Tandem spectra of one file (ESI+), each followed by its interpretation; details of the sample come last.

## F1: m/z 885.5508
607.254 100 C35H35N4O6+
547.233 98 C33H31N4O4+
606.246 26 C35H34N4O6+•
579.260 13 C34H35N4O5+
885.551 12 precursor
857.556 6 C54H73N4O5+ (loss of CO)
519.235 2
575.229 2
546.221 2
69.070 1
Assignment: Tentatively Pheophytin-b, C=Cc1c(C)c2cc3nc(c4c5[nH]c(cc6nc(cc1[nH]2)C(C=O)=C6CC)c(C)c5C(=O)C4C(=O)OC)C(CCC(=O)OCC=C(C)CCCC(C)CCCC(C)CCCC(C)C)C3C or a related isomer (C55H72N4O6, [M+H]+). Observed at 466 s.
Ranked candidates for C55H72N4O6 [M+H]+: Pheophytin-b, C=Cc1c(C)c2cc3nc(c4c5[nH]c(cc6nc(cc1[nH]2)C(C=O)=C6CC)c(C)c5C(=O)C4C(=O)OC)C(CCC(=O)OCC=C(C)CCCC(C)CCCC(C)CCCC(C)C)C3C: 0.67; something else: 0.33

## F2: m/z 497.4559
497.456 100 precursor
405.408 12 C28H53O+ (loss of C3H8O3)
479.446 11 C31H59O3+ (loss of H2O)
71.086 11 C5H11+
85.102 11 C6H13+
97.102 10 C7H13+
83.086 10 C6H11+
95.086 6 C7H11+
81.070 5 C6H9+
69.071 5 C5H9+
Assignment: Tentatively the lipid MG 28:0;O (C31H62O5, [M+H-H2O]+). Observed at 466 s.

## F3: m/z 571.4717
571.472 100 precursor
83.086 39 C6H11+
97.102 38 C7H13+
69.071 33 C5H9+
81.070 25 C6H9+
121.101 25 C9H13+
93.070 24 C7H9+
95.086 23 C7H11+
67.055 18 C5H7+
111.117 16 C8H15+
Assignment: Tentative composition C37H63O4+. Observed at 466 s.

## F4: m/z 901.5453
623.249 100 C35H35N4O7+
563.227 53 C33H31N4O5+
605.239 28 C35H33N4O6+
622.240 19 C35H34N4O7+•
545.218 16 C33H29N4O4+
901.543 11 precursor
591.222 9 C34H31N4O6+
547.232 5
573.214 5 C34H29N4O5+
595.254 5 C34H35N4O6+
Assignment: Tentatively C=CC1=C(C)C2=NC1=CC1=NC(=C(CC)C1=CO)C=c1[nH]c3c(c1C)C(=O)C(O)(C(=O)OC)C=3C1=NC(=C2)C(C)C1CCC(=O)OCC=C(C)CCCC(C)CCCC(C)CCCC(C)C or a related isomer (C55H72N4O7, [M+H]+). Observed at 467 s.
Ranked candidates for C55H72N4O7 [M+H]+: C=CC1=C(C)C2=NC1=CC1=NC(=C(CC)C1=CO)C=c1[nH]c3c(c1C)C(=O)C(O)(C(=O)OC)C=3C1=NC(=C2)C(C)C1CCC(=O)OCC=C(C)CCCC(C)CCCC(C)CCCC(C)C: 0.50; something else: 0.50

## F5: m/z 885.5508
607.254 100 C35H35N4O6+
547.233 97 C33H31N4O4+
606.247 26 C35H34N4O6+•
579.259 12 C34H35N4O5+
885.550 11 precursor
857.555 5 C54H73N4O5+ (loss of CO)
546.221 3
519.241 2
575.227 2
69.070 1
Assignment: Tentatively Pheophytin-b, C=Cc1c(C)c2cc3nc(c4c5[nH]c(cc6nc(cc1[nH]2)C(C=O)=C6CC)c(C)c5C(=O)C4C(=O)OC)C(CCC(=O)OCC=C(C)CCCC(C)CCCC(C)CCCC(C)C)C3C or a related isomer (C55H72N4O6, [M+H]+). Likely class: Tetrapyrroles and derivatives. Observed at 467 s.
Ranked candidates for C55H72N4O6 [M+H]+: Pheophytin-b, C=Cc1c(C)c2cc3nc(c4c5[nH]c(cc6nc(cc1[nH]2)C(C=O)=C6CC)c(C)c5C(=O)C4C(=O)OC)C(CCC(=O)OCC=C(C)CCCC(C)CCCC(C)CCCC(C)C)C3C: 0.67; something else: 0.33

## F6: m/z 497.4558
497.456 100 precursor
57.071 33 C4H9+
71.086 31 C5H11+
97.101 23 C7H13+
85.102 23 C6H13+
83.086 20 C6H11+
69.071 18 C5H9+
405.408 16 C28H53O+ (loss of C3H8O3)
95.086 16 C7H11+
479.446 13 C31H59O3+ (loss of H2O)
Assignment: Ion formula C31H61O4+; adduct and structure open. Observed at 467 s.

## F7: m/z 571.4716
571.472 100 precursor
97.102 43 C7H13+
83.086 40 C6H11+
69.071 35 C5H9+
121.101 27 C9H13+
81.070 26 C6H9+
93.070 26 C7H9+
95.086 23 C7H11+
67.055 19 C5H7+
135.117 18 C10H15+
Assignment: Tentative composition C37H63O4+. Observed at 468 s.

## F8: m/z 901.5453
623.249 100 C35H35N4O7+
563.228 45 C33H31N4O5+
605.239 30 C35H33N4O6+
545.219 20 C33H29N4O4+
622.240 19 C35H34N4O7+•
901.549 9 precursor
591.219 6
573.212 6 C34H29N4O5+
562.216 4
595.255 3
Assignment: Tentatively C=CC1=C(C)C2=NC1=CC1=NC(=C(CC)C1=CO)C=c1[nH]c3c(c1C)C(=O)C(O)(C(=O)OC)C=3C1=NC(=C2)C(C)C1CCC(=O)OCC=C(C)CCCC(C)CCCC(C)CCCC(C)C or a related isomer (C55H72N4O7, [M+H]+). Observed at 468 s.
Ranked candidates for C55H72N4O7 [M+H]+: C=CC1=C(C)C2=NC1=CC1=NC(=C(CC)C1=CO)C=c1[nH]c3c(c1C)C(=O)C(O)(C(=O)OC)C=3C1=NC(=C2)C(C)C1CCC(=O)OCC=C(C)CCCC(C)CCCC(C)CCCC(C)C: 0.50; something else: 0.50

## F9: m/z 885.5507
547.233 100 C33H31N4O4+
607.254 98 C35H35N4O6+
606.246 26 C35H34N4O6+•
885.552 12 precursor
579.260 11 C34H35N4O5+
857.558 6 C54H73N4O5+ (loss of CO)
546.220 2
575.227 2
519.239 2
533.218 2
Assignment: Tentatively Pheophytin-b, C=Cc1c(C)c2cc3nc(c4c5[nH]c(cc6nc(cc1[nH]2)C(C=O)=C6CC)c(C)c5C(=O)C4C(=O)OC)C(CCC(=O)OCC=C(C)CCCC(C)CCCC(C)CCCC(C)C)C3C or a related isomer (C55H72N4O6, [M+H]+). Likely class: Tetrapyrroles and derivatives. Observed at 468 s.
Ranked candidates for C55H72N4O6 [M+H]+: Pheophytin-b, C=Cc1c(C)c2cc3nc(c4c5[nH]c(cc6nc(cc1[nH]2)C(C=O)=C6CC)c(C)c5C(=O)C4C(=O)OC)C(CCC(=O)OCC=C(C)CCCC(C)CCCC(C)CCCC(C)C)C3C: 0.67; something else: 0.33

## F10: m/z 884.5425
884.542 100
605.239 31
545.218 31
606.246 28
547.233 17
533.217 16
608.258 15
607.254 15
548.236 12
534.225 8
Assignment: Likely formula C55H70N4O6 ([M+H]+, ion C55H71N4O6+). What was isolated is the M+1 isotope of that ion. Observed at 468 s.

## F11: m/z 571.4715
571.472 100 precursor
83.086 41 C6H11+
97.102 39 C7H13+
69.071 34 C5H9+
121.101 29 C9H13+
95.086 25 C7H11+
81.070 25 C6H9+
93.070 24 C7H9+
67.055 20 C5H7+
135.117 19 C10H15+
Assignment: Tentative composition C37H63O4+. Observed at 469 s.

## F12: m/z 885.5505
607.254 100 C35H35N4O6+
547.234 91 C33H31N4O4+
606.246 27 C35H34N4O6+•
885.552 13 precursor
579.259 12 C34H35N4O5+
857.558 5 C54H73N4O5+ (loss of CO)
519.238 2
546.221 2
575.227 2
69.070 2
Assignment: Tentatively Pheophytin-b, C=Cc1c(C)c2cc3nc(c4c5[nH]c(cc6nc(cc1[nH]2)C(C=O)=C6CC)c(C)c5C(=O)C4C(=O)OC)C(CCC(=O)OCC=C(C)CCCC(C)CCCC(C)CCCC(C)C)C3C or a related isomer (C55H72N4O6, [M+H]+). Observed at 469 s.
Ranked candidates for C55H72N4O6 [M+H]+: Pheophytin-b, C=Cc1c(C)c2cc3nc(c4c5[nH]c(cc6nc(cc1[nH]2)C(C=O)=C6CC)c(C)c5C(=O)C4C(=O)OC)C(CCC(=O)OCC=C(C)CCCC(C)CCCC(C)CCCC(C)C)C3C: 0.67; something else: 0.33

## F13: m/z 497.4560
497.456 100 precursor
57.071 33 C4H9+
71.086 32 C5H11+
85.102 23 C6H13+
83.086 23 C6H11+
97.102 23 C7H13+
69.070 17 C5H9+
479.446 15 C31H59O3+ (loss of H2O)
95.086 14 C7H11+
405.409 14 C28H53O+ (loss of C3H8O3)
Assignment: Ion formula C31H61O4+; adduct and structure open. Observed at 470 s.

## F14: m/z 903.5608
625.263 100 C35H37N4O7+
565.245 47 C33H33N4O5+
537.249 44 C32H33N4O4+
903.563 40 precursor
538.257 39
607.256 31 C35H35N4O6+
885.539 22
503.245 18
624.257 17 C35H36N4O7+•
581.278 16 C34H37N4O5+
Assignment: Tentatively C=Cc1c(C)c2cc3nc(c4c5nc(cc6[nH]c(cc1[nH]2)c(C)c6CC)C(C)=C5C(=O)OC4(O)C(=O)OC)C(CCC(=O)OCC=C(C)CCCC(C)CCCC(C)CCCC(C)C)C3C or a related isomer (C55H74N4O7, [M+H]+). Observed at 470 s.
Ranked candidates for C55H74N4O7 [M+H]+: C=Cc1c(C)c2cc3nc(c4c5nc(cc6[nH]c(cc1[nH]2)c(C)c6CC)C(C)=C5C(=O)OC4(O)C(=O)OC)C(CCC(=O)OCC=C(C)CCCC(C)CCCC(C)CCCC(C)C)C3C: 0.63; something else: 0.37

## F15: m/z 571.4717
571.472 100 precursor
97.102 35 C7H13+
83.086 34 C6H11+
69.071 30 C5H9+
121.101 23 C9H13+
81.070 23 C6H9+
95.086 20 C7H11+
93.070 20 C7H9+
107.086 16 C8H11+
67.055 15 C5H7+
Assignment: Tentative composition C37H63O4+. Observed at 470 s.

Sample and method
Organism or sample type: Dicksonia antarctica
Instrument: Orbitrap Fusion
Setting: botanical garden, adult live plants
Material: stem
Project: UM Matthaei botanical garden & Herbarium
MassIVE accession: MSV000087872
